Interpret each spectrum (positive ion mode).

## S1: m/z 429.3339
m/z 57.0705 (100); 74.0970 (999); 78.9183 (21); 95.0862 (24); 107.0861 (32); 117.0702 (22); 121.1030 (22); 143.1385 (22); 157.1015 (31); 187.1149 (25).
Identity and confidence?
Fragments with one fitting formula: 74.0970 C4H12N+, 57.0705 C4H9+. Observed at 7.6 min.

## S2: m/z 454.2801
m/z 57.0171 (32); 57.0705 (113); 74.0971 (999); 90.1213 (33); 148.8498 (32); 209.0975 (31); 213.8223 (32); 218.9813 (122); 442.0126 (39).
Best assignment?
Ion formula probably C24H40NO7+. Another ion of the same compound would help confirm this. Observed at 7.5 min.
Assigned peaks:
  57.0705: C4H9+
  74.0971: C4H12N+

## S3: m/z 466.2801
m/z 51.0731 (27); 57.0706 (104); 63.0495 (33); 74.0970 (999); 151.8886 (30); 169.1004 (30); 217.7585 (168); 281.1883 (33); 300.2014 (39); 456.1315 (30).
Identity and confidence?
Fragments with one fitting formula: 74.0970 C4H12N+. Formula candidates: C25H40NO7+ (score 0.18, explains 34%). Observed at 7.7 min.

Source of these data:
Source given for the study: environmental samples
Mass spectrometer: Q Exactive HF
Preparation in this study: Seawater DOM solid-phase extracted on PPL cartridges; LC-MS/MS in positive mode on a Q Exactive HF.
Material: seawater dissolved organic matter
Setting: incubation experiment E3
Extract: PPL solid-phase extraction
Method: LC-MS/MS positive mode, Q Exactive HF
Data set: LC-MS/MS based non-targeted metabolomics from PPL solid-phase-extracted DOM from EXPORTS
